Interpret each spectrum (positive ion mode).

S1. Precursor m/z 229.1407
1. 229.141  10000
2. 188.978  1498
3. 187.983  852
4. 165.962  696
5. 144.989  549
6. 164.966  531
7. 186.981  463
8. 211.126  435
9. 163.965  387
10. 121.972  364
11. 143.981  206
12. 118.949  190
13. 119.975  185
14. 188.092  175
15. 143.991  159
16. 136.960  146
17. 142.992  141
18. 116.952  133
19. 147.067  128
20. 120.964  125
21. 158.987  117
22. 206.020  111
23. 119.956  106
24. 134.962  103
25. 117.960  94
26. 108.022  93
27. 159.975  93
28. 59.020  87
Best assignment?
Tentative composition C10H22NaO4+. Another ion of the same compound would help confirm this. RT = 10.6 min

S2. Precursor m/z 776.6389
1. 479.372  10000 C29H51O5+
2. 95.085  7627 C7H11+
3. 503.372  6118 C31H51O5+
4. 81.070  4443 C6H9+
5. 477.355  4014 C29H49O5+
6. 67.054  3608 C5H7+
7. 121.101  3293 C9H13+
8. 480.377  2703
9. 83.085  2440 C6H11+
10. 57.070  2361 C4H9+
11. 71.086  1996 C5H11+
12. 601.519  1965 C39H69O4+
13. 109.101  1942 C8H13+
14. 69.070  1808 C5H9+
15. 79.054  1749 C6H7+
16. 97.101  1702 C7H13+
17. 93.070  1669 C7H9+
18. 123.117  1451 C9H15+
19. 575.499  1181
20. 57.034  840 C3H5O+
21. 283.263  773 C18H35O2+
22. 504.377  722
23. 139.112  715 C9H15O+
24. 479.435  654
25. 85.101  593 C6H13+
26. 135.117  572 C10H15+
27. 263.237  551 C18H31O+
28. 107.086  548 C8H11+
Best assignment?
Tentative composition C47H86NO7+. RT = 10.6 min

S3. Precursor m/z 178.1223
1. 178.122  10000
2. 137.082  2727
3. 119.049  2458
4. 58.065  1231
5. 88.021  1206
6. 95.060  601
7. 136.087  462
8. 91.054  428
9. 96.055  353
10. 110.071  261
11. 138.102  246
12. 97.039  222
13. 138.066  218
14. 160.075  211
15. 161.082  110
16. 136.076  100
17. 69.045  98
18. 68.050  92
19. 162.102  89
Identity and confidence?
Likely formula C11H16NO ([M]+, ion C11H16NO+). RT = 10.5 min

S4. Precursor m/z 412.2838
1. 214.107  10000
2. 412.284  7563 C26H38NO3+ precursor
3. 182.117  6445 C10H16NO2+
4. 394.273  3142 C26H36NO2+ loss of H2O
5. 170.117  1605 C9H16NO2+
6. 213.163  1456 C16H21+
7. 196.096  994 C10H14NO3+
8. 384.289  945 C25H38NO2+ loss of CO
9. 225.163  915 C17H21+
10. 231.174  884 C16H23O+
11. 217.195  864 C16H25+
12. 143.085  782 C11H11+
13. 196.133  767 C11H18NO2+
14. 215.110  634
15. 224.164  588 C13H22NO2+
16. 395.276  558
17. 201.163  502 C15H21+
18. 243.174  433 C17H23O+
19. 119.085  430 C9H11+
20. 183.121  421
21. 355.212  351
22. 199.148  351
23. 95.085  343
24. 109.101  342
25. 161.132  333
26. 97.065  323
What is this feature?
Ion formula C26H38NO3+; adduct and structure open. Likely class: Prenol lipids. RT = 10.7 min

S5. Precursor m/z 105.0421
1. 64.015  10000 C2H3NNa+ loss of C2H3N
2. 105.045  5785
3. 60.081  5715
4. 64.019  5222 C4H2N+ loss of H4NNa
5. 58.065  4425
6. 80.073  388
What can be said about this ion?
Tentative composition C4H6N2Na+. RT = 10.5 min

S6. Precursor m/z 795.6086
1. 795.607  10000 C48H84NaO7+ precursor
2. 195.098  1672 C9H16NaO3+
3. 67.054  1575 C5H7+
4. 109.101  1533 C8H13+
5. 81.070  1359 C6H9+
6. 95.085  1289 C7H11+
7. 513.353  1272 C30H50NaO5+
8. 515.371  1156
9. 83.085  797 C6H11+
10. 493.387  667
11. 494.389  661
12. 135.117  639 C10H15+
13. 97.101  569 C7H13+
14. 121.101  567 C9H13+
15. 69.070  557 C5H9+
16. 623.499  338 C39H68NaO4+
17. 71.085  303 C5H11+
18. 495.395  294
19. 577.517  279
20. 57.070  262 C4H9+
21. 93.070  258 C7H9+
22. 195.002  220
23. 339.289  212 C21H39O3+
24. 107.085  207 C8H11+
25. 173.117  206 C9H17O3+
26. 603.530  204 C37H72NaO4+
27. 601.517  193
28. 99.080  186 C6H11O+
Identity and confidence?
Tentative composition C48H84NaO7+. RT = 10.7 min

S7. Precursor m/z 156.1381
1. 114.091  10000 C6H12NO+ loss of C3H6
2. 58.065  9399 C3H8N+ loss of C6H10O
3. 110.071  5908
4. 156.138  5103 C9H18NO+ precursor
5. 115.094  2795
6. 139.074  2452
7. 98.047  2283
8. 69.045  1533
9. 116.107  1198 C6H14NO+ loss of C3H4
10. 84.055  799
11. 98.096  747 C6H12N+ loss of C3H6O
12. 97.076  715
13. 111.091  713
14. 83.049  648 C5H7O+ loss of C4H11N
15. 72.081  644 C4H10N+ loss of C5H8O
16. 86.096  583 C5H12N+ loss of C4H6O
17. 112.087  547
18. 115.050  527
19. 113.107  512
20. 138.102  507
21. 100.112  445 C6H14N+ loss of C3H4O
Best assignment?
[M+H]+ of C9H17NO; best candidate, uncertain: Triacetonamine, CC1(C)CC(=O)CC(C)(C)N1. RT = 10.6 min.
Structure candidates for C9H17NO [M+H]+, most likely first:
0.57 Triacetonamine, CC1(C)CC(=O)CC(C)(C)N1
0.43 not listed

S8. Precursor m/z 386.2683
1. 386.268  10000 C24H36NO3+ precursor
2. 214.107  9058
3. 368.258  5576 C24H34NO2+ loss of H2O
4. 170.117  4653 C9H16NO2+
5. 173.132  2593 C13H17+
6. 196.133  2334 C11H18NO2+
7. 191.179  1531 C14H23+
8. 175.148  1152 C13H19+
9. 369.261  1069
10. 196.096  822 C10H14NO3+
11. 199.148  770 C15H19+
12. 182.117  671 C10H16NO2+
13. 215.110  549
14. 189.163  541 C14H21+
15. 119.085  505 C9H11+
16. 95.085  493 C7H11+
17. 311.188  479
18. 147.116  449 C11H15+
19. 358.272  386
20. 217.159  375 C15H21O+
21. 135.117  276
Annotation?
Likely formula C24H35NO3 ([M+H]+, ion C24H36NO3+). RT = 10.6 min

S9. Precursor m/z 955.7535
1. 955.752  10000 C57H104NaO9+ precursor
2. 673.498  2214 C39H70NaO7+
3. 353.229  1814 C18H34NaO5+
4. 306.278  945
5. 95.085  781 C7H11+
6. 81.070  729 C6H9+
7. 674.502  479
8. 282.279  462
9. 67.054  434 C5H7+
10. 83.085  408 C6H11+
11. 551.505  392
12. 109.101  374 C8H13+
13. 97.101  325 C7H13+
14. 71.085  308 C5H11+
15. 93.070  308 C7H9+
16. 69.070  283 C5H9+
17. 121.101  168 C9H13+
18. 603.530  162 C37H72NaO4+
19. 671.486  152 C39H68NaO7+
20. 307.283  146
21. 672.489  143
22. 613.482  141 C39H65O5+
23. 629.470  136
24. 228.185  131
25. 79.054  131 C6H7+
26. 263.236  130 C18H31O+
27. 135.117  121 C10H15+
28. 107.085  118 C8H11+
What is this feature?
Tentative composition C57H104NaO9+. RT = 10.5 min

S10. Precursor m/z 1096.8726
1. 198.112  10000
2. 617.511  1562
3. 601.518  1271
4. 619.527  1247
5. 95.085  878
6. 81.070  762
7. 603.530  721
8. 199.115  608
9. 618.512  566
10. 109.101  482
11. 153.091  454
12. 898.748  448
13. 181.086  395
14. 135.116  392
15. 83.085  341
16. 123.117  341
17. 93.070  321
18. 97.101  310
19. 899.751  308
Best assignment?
Small ions: 95.085 C7H11+, 81.070 C6H9+. RT = 10.7 min

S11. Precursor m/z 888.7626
1. 81.070  10000 C6H9+
2. 95.085  8218 C7H11+
3. 573.485  5947 C37H65O4+
4. 67.054  5366 C5H7+
5. 575.501  5137 C37H67O4+
6. 599.502  5137 C39H67O4+
7. 109.101  4678 C8H13+
8. 261.221  4385 C18H29O+
9. 121.101  3508 C9H13+
10. 853.726  3252 C55H97O6+ loss of H2O + NH3
11. 615.500  3245 C39H67O5+
12. 107.085  3240 C8H11+
13. 597.485  3235
14. 83.085  3079 C6H11+
15. 71.085  3044 C5H11+
16. 135.117  3000 C10H15+
17. 93.069  2922 C7H9+
18. 149.133  2800 C11H17+
19. 123.117  2710 C9H15+
20. 69.070  2271 C5H9+
21. 79.054  2267 C6H7+
22. 147.117  2157 C11H15+
23. 161.132  1982 C12H17+
24. 313.273  1957 C19H37O3+
25. 133.101  1886 C10H13+
26. 119.085  1783 C9H11+
27. 97.101  1660 C7H13+
28. 163.148  1595 C12H19+
Identity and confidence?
Tentative composition C55H102NO7+. RT = 10.6 min

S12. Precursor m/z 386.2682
1. 386.268  10000 C24H36NO3+ precursor
2. 214.107  8115
3. 368.258  5596 C24H34NO2+ loss of H2O
4. 170.117  4373 C9H16NO2+
5. 173.132  2539 C13H17+
6. 196.133  2166 C11H18NO2+
7. 191.179  1541 C14H23+
8. 369.261  950
9. 175.148  894 C13H19+
10. 199.148  778 C15H19+
11. 196.096  653 C10H14NO3+
12. 215.111  588
13. 95.085  584 C7H11+
14. 189.164  523 C14H21+
15. 182.117  514 C10H16NO2+
16. 358.274  445 C23H36NO2+ loss of CO
17. 311.187  414
18. 217.158  338 C15H21O+
19. 119.085  312
20. 121.101  295
21. 135.116  294
22. 147.117  267
23. 171.119  260
Which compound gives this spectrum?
Likely formula C24H35NO3 ([M+H]+, ion C24H36NO3+). RT = 10.4 min

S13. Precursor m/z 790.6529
1. 109.101  10000 C8H13+
2. 493.388  9678 C30H53O5+
3. 491.372  8721 C30H51O5+
4. 67.054  6577 C5H7+
5. 601.518  5078 C39H69O4+
6. 81.070  4248 C6H9+
7. 95.085  4058 C7H11+
8. 173.117  3206 C9H17O3+
9. 83.085  2170 C6H11+
10. 69.070  1852 C5H9+
11. 492.376  1792
12. 494.392  1653
13. 121.101  1578 C9H13+
14. 602.522  1340
15. 93.070  1317 C7H9+
16. 97.101  1178 C7H13+
17. 123.117  1094 C9H15+
18. 135.117  1087 C10H15+
19. 155.106  897 C9H15O2+
20. 107.085  883 C8H11+
21. 263.237  881 C18H31O+
22. 119.085  874 C9H11+
23. 55.055  817 C4H7+
24. 265.253  790 C18H33O+
25. 137.096  662 C9H13O+
26. 111.117  605 C8H15+
27. 149.133  597 C11H17+
28. 79.054  572 C6H7+
Identity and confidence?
Likely formula C48H84O7 ([M+NH4]+, ion C48H88NO7+). Likely class: Glycerolipids. RT = 10.7 min

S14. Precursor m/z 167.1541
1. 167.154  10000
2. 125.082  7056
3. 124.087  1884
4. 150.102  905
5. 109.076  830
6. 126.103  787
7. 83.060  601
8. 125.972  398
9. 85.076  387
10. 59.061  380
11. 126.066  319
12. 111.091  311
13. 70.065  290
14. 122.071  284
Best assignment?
Tentative composition C10H19N2+. The call may need more than this one scan. RT = 10.6 min

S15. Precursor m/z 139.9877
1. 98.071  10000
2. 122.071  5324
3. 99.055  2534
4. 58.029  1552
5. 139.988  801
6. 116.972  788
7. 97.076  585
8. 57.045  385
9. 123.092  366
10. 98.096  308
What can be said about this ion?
Unassigned. RT = 10.6 min

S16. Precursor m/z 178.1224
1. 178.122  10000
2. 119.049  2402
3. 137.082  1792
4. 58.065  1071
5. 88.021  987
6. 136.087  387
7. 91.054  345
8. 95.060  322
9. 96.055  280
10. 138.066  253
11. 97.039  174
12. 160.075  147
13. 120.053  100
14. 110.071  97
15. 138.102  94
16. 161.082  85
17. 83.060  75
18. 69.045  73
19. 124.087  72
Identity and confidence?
Likely formula C11H16NO ([M]+, ion C11H16NO+). RT = 10.7 min

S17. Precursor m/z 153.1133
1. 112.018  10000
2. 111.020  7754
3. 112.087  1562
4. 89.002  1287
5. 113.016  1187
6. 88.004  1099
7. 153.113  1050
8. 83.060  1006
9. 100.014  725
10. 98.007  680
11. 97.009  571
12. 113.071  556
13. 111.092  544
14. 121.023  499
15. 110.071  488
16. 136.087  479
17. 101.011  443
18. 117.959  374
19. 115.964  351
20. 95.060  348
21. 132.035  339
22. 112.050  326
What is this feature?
Ion formula C7H13N4+; adduct and structure open. A better scan would help confirm this. Much of the strong signal is not assigned to this ion. RT = 10.5 min

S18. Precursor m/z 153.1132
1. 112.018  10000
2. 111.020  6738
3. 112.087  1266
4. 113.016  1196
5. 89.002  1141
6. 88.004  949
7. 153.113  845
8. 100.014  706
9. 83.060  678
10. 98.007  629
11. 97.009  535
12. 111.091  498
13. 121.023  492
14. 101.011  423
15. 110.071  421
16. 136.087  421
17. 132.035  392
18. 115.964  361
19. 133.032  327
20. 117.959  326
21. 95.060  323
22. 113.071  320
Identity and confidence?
Ion formula C7H13N4+; adduct and structure open. A better scan would help confirm this. Much of the strong signal is not assigned to this ion. RT = 10.7 min

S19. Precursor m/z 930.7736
1. 81.070  10000 C6H9+
2. 95.085  9375 C7H11+
3. 67.054  7539 C5H7+
4. 613.479  5864 C39H65O5+
5. 109.101  5737 C8H13+
6. 615.496  5376 C39H67O5+
7. 601.517  5244 C39H69O4+
8. 121.101  4717 C9H13+
9. 107.085  4592 C8H11+
10. 69.070  4199 C5H9+
11. 83.085  4138 C6H11+
12. 277.216  3909 C18H29O2+
13. 93.070  3865 C7H9+
14. 135.117  3667 C10H15+
15. 771.609  3257 C48H83O7+
16. 259.205  3162 C18H27O+
17. 79.054  3081 C6H7+
18. 275.201  2986 C18H27O2+
19. 339.288  2922 C21H39O3+
20. 599.501  2729 C39H67O4+
21. 97.101  2698 C7H13+
22. 133.101  2651 C10H13+
23. 147.116  2649 C11H15+
24. 149.132  2629 C11H17+
25. 123.117  2627 C9H15+
26. 877.725  2510 C57H97O6+ loss of 2 H2O + NH3
27. 631.492  2467 C39H67O6+
28. 99.080  2295 C6H11O+
What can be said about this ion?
Likely formula C57H100O8 ([M+NH4]+, ion C57H104NO8+). RT = 10.7 min

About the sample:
Sample origin: Alternaria
Acquired on: Q Exactive
Time: 3 weeks
Extract: ethyl acetate
Material: fungal culture extract
Method: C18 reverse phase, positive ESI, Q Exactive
Title: Chemical and Genetic Fungal Diversity
